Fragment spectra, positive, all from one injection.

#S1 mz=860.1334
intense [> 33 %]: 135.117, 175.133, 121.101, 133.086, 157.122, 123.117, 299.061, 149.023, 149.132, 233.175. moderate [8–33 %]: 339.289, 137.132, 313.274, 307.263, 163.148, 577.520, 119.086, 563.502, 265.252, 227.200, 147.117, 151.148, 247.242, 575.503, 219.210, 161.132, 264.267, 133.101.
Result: Small ions: 151.148 C11H19+, 149.132 C11H17+, 147.117 C11H15+, 137.132 C10H17+, 135.117 C10H15+, 123.117 C9H15+, 121.101 C9H13+, 119.086 C9H11+. RT 2141 s.

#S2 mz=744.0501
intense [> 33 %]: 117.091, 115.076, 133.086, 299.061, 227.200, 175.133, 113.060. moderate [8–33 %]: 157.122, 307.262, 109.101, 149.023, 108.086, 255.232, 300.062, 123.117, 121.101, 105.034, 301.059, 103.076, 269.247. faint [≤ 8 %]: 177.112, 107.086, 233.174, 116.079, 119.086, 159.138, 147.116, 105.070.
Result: Small ions: 123.117 C9H15+, 121.101 C9H13+, 119.086 C9H11+, 117.091 C6H13O2+, 115.076 C6H11O2+, 113.060 C6H9O2+, 109.101 C8H13+, 107.086 C8H11+, 105.070 C8H9+, 103.076 C5H11O2+. RT 2142 s.

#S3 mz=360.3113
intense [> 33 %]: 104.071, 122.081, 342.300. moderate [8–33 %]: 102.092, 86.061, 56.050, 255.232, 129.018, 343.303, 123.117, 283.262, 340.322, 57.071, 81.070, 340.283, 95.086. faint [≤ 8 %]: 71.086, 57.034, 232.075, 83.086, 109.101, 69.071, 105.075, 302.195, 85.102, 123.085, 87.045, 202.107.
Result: Small ions: 123.117 C9H15+, 122.081 C4H12NO3+, 104.071 C4H10NO2+, 102.092 C5H12NO+, 95.086 C7H11+, 86.061 C4H8NO+, 83.086 C6H11+, 81.070 C6H9+, 71.086 C5H11+, 57.071 C4H9+, 57.034 C3H5O+, 56.050 C3H6N+. RT 2142 s.

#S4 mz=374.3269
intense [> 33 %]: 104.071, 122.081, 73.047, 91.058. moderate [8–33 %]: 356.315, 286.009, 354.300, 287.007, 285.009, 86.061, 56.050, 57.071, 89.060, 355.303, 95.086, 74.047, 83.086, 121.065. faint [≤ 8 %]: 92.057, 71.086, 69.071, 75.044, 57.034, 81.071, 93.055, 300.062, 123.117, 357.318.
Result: Small ions: 123.117 C9H15+, 122.081 C4H12NO3+, 104.071 C4H10NO2+, 95.086 C7H11+, 93.055 C3H9O3+, 89.060 C4H9O2+, 86.061 C4H8NO+, 83.086 C6H11+, 81.071 C6H9+, 75.044 C3H7O2+, 71.086 C5H11+, 69.071 C5H9+, 57.071 C4H9+, 57.034 C3H5O+, 56.050 C3H6N+. RT 2143 s.

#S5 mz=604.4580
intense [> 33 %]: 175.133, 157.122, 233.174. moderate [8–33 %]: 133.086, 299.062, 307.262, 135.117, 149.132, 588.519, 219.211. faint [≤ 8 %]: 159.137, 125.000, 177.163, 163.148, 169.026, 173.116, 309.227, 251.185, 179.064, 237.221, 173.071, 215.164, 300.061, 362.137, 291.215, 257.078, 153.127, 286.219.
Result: Small ions: 163.148 C12H19+, 135.117 C10H15+. RT 2141 s.

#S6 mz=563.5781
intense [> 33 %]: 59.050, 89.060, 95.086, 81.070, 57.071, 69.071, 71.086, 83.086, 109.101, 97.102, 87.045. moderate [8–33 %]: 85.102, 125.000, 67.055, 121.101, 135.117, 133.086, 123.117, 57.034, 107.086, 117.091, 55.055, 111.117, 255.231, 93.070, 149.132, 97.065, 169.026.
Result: Small ions: 135.117 C10H15+, 123.117 C9H15+, 121.101 C9H13+, 111.117 C8H15+, 109.101 C8H13+, 107.086 C8H11+, 97.102 C7H13+, 97.065 C6H9O+, 95.086 C7H11+, 93.070 C7H9+, 89.060 C4H9O2+, 87.045 C4H7O2+, 85.102 C6H13+, 83.086 C6H11+, 81.070 C6H9+, 71.086 C5H11+, 69.071 C5H9+, 67.055 C5H7+, 59.050 C3H7O+, 57.071 C4H9+, 57.034 C3H5O+, 55.055 C4H7+. Commonly read as 89.060 (polyethylene glycol unit), though other structures fit. RT 2143 s.

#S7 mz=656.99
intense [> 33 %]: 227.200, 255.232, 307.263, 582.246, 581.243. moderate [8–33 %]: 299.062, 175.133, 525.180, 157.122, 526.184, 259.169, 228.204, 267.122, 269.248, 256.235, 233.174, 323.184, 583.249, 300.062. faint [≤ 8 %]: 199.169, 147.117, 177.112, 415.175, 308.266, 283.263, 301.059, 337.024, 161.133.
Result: Small ions: 161.133 C12H17+, 147.117 C11H15+. RT 2144 s.

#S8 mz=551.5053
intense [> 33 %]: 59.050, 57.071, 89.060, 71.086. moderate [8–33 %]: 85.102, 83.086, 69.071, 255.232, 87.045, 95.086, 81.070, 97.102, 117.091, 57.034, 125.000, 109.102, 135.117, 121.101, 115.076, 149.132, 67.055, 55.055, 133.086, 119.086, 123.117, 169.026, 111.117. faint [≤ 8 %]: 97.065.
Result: Small ions: 149.132 C11H17+, 135.117 C10H15+, 123.117 C9H15+, 121.101 C9H13+, 119.086 C9H11+, 117.091 C6H13O2+, 115.076 C6H11O2+, 111.117 C8H15+, 109.102 C8H13+, 97.102 C7H13+, 97.065 C6H9O+, 95.086 C7H11+, 89.060 C4H9O2+, 87.045 C4H7O2+, 85.102 C6H13+, 83.086 C6H11+, 81.070 C6H9+, 71.086 C5H11+, 69.071 C5H9+, 67.055 C5H7+, 59.050 C3H7O+, 57.071 C4H9+, 57.034 C3H5O+, 55.055 C4H7+. Commonly read as 89.060 (polyethylene glycol unit), though other structures fit. RT 2143 s.

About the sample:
Organism or sample type: Theonella swinhoei
Instrument: Q Exactive
Preparation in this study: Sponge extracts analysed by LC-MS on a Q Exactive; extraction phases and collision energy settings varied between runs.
Project: Theonella swinhoei (white chemotype)
